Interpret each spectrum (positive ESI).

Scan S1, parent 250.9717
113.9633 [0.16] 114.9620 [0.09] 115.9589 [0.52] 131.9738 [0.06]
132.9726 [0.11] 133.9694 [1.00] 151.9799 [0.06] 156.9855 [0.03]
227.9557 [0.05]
Likely inorganic or metal-containing ion. Estimated probability 0.80. RT = 723 s

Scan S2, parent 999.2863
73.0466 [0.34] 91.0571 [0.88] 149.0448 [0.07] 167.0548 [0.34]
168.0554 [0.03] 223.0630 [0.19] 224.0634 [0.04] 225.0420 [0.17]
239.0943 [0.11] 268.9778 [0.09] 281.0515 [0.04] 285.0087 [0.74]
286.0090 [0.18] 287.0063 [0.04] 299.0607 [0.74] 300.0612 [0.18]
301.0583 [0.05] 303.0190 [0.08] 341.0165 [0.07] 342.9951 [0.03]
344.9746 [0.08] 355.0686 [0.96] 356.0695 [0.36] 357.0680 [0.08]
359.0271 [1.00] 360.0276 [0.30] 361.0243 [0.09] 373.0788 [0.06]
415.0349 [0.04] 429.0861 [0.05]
Likely siloxane background ion. Estimated probability 0.95. RT = 726 s

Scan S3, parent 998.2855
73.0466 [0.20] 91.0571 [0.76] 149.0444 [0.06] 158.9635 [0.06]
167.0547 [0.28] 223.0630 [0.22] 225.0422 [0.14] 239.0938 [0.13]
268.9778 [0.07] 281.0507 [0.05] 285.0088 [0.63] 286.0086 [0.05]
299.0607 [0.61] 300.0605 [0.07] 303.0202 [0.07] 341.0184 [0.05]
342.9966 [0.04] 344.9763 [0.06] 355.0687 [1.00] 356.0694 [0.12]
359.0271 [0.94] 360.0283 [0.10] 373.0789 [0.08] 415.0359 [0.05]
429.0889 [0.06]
Likely siloxane background ion. Estimated probability 0.95. RT = 727 s

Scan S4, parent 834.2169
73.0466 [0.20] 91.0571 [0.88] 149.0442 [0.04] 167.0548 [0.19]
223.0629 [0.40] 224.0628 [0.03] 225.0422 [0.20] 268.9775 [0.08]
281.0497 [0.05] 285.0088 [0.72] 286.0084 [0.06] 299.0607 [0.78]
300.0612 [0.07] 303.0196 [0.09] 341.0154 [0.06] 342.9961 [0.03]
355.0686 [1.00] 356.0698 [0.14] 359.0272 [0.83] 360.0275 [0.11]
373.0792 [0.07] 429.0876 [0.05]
Likely siloxane background ion. Estimated probability 0.95. RT = 729 s

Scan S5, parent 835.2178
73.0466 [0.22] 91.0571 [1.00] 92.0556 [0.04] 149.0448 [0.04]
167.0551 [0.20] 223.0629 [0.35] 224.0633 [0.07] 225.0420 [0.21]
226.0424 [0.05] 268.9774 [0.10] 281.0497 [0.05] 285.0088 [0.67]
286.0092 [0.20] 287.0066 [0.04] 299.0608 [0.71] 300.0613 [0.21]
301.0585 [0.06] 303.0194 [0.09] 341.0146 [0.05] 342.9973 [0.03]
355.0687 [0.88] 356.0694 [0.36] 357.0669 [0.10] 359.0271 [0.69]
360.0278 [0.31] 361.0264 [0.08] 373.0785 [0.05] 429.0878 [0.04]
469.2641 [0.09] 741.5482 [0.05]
Likely siloxane background ion. Estimated probability 0.95. RT = 731 s

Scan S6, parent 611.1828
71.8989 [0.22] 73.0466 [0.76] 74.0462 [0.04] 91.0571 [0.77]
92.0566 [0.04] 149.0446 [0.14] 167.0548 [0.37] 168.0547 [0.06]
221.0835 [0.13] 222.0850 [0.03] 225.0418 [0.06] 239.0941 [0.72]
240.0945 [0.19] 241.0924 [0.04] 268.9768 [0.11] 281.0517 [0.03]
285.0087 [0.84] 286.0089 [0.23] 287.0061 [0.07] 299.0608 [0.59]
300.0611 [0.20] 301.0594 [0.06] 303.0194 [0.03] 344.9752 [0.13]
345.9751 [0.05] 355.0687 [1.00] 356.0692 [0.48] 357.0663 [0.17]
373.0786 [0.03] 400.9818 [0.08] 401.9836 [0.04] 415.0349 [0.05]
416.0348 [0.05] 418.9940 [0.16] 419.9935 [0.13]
Likely siloxane background ion. Estimated probability 0.95. RT = 738 s

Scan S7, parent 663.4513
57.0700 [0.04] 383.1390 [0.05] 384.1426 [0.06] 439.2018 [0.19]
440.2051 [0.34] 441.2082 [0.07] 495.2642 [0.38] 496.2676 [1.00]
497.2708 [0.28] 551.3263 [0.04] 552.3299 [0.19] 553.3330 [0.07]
Ion formula probably C42H64O4P+. Much of the strong signal is not assigned to this ion. RT = 742 s

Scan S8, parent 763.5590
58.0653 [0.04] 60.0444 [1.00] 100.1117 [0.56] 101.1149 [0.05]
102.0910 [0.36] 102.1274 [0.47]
Low-mass fragments fit 102.1274 C6H16N+, 102.0910 C5H12NO+, 100.1117 C6H14N+, 60.0444 C2H6NO+. RT = 742 s

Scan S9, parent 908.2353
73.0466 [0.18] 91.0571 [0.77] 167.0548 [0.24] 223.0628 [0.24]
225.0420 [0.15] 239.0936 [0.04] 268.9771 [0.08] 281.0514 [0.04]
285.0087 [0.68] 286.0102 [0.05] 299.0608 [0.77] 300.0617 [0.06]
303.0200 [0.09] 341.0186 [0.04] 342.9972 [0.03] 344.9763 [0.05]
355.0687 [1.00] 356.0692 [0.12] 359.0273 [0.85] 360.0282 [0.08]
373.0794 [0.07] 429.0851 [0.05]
Likely siloxane background ion. Estimated probability 0.95. RT = 753 s

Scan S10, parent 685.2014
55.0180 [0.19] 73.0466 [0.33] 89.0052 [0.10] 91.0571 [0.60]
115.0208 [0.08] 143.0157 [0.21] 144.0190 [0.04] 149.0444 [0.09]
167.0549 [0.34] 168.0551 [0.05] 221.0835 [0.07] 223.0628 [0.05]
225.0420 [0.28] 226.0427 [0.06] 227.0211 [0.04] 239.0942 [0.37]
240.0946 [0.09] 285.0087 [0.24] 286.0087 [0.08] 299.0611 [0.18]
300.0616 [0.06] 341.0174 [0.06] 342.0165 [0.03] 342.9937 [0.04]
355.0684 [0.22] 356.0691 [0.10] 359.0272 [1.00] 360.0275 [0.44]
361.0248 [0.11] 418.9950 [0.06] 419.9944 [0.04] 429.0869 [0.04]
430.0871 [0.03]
Low-mass fragments fit 149.0444 C5H9O5+, 55.0180 C3H3O+. RT = 762 s

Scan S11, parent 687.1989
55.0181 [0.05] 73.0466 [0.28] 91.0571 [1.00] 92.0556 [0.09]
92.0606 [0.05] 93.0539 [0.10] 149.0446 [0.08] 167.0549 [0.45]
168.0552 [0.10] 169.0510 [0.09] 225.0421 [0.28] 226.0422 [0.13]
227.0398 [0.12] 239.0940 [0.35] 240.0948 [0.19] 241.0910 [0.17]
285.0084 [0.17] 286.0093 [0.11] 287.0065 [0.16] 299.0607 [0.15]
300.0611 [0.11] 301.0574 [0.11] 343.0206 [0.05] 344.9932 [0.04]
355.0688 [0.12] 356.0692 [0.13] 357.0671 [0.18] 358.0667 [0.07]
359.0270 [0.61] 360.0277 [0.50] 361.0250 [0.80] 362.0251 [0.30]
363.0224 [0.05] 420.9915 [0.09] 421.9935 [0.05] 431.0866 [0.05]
Low-mass fragments fit 168.0552 C10H6N3+, 93.0539 C3H9O3+, 55.0181 C3H3O+. RT = 762 s

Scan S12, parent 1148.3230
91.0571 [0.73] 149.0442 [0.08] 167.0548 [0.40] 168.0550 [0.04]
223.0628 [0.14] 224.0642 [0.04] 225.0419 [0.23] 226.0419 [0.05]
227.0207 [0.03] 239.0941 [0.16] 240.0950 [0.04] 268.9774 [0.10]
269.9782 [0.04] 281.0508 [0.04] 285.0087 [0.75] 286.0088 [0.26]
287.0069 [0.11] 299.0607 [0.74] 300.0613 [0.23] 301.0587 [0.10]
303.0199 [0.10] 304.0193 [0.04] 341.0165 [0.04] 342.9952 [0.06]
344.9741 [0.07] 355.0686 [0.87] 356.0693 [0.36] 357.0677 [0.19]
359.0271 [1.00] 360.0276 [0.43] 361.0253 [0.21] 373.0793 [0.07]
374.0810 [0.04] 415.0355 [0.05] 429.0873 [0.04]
Likely siloxane background ion. Estimated probability 0.95. RT = 770 s

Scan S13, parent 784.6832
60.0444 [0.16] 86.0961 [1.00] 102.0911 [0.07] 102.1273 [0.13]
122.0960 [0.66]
Low-mass fragments fit 122.0960 C8H12N+, 102.1273 C6H16N+, 102.0911 C5H12NO+, 86.0961 C5H12N+, 60.0444 C2H6NO+. Often a marker: 86.0961 (leucine or isoleucine immonium); isomers are possible. RT = 773 s

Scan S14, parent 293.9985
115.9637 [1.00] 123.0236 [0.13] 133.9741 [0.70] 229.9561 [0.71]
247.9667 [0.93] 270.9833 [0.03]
Likely inorganic or metal-containing ion. Estimated probability 0.80. RT = 781 s

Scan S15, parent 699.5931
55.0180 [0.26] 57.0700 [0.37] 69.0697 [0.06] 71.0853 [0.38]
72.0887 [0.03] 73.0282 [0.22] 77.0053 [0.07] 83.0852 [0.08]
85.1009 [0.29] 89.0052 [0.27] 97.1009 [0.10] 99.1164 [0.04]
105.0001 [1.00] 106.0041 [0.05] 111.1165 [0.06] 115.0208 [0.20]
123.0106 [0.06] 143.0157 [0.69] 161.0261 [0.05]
Ion formula probably C42H83O5S+. A better scan would help confirm this. Estimated probability 0.71. RT = 814 s.
Assigned peaks: 55.0180 C3H3O+; 57.0700 C4H9+; 69.0697 C5H9+; 71.0853 C5H11+; 73.0282 C3H5O2+; 77.0053 C2H5OS+; 83.0852 C6H11+; 85.1009 C6H13+; 89.0052 C3H5OS+; 97.1009 C7H13+; 99.1164 C7H15+; 105.0001 C3H5O2S+; 111.1165 C8H15+; 115.0208 C5H7OS+; 123.0106 C3H7O3S+; 143.0157 C6H7O2S+; 161.0261 C6H9O3S+
Ranked candidates for C42H82O5S [M+H]+: octadecyl 3-(3-octadecoxy-3-oxopropyl)sulfinylpropanoate, CCCCCCCCCCCCCCCCCCOC(=O)CCS(=O)CCC(=O)OCCCCCCCCCCCCCCCCCC (0.17); other (0.83)

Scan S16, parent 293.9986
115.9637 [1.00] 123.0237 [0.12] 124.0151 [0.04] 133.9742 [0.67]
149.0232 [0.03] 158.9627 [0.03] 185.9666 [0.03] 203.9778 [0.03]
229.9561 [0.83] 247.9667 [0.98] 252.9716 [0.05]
Likely inorganic or metal-containing ion. Estimated probability 0.80. RT = 835 s

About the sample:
MS platform: Q Exactive Plus
Run type: standard
Data set: Staphylococcus aureus lipopeptides
Tags: Staphylococcus aureus, lipopeptides, septic arthritis
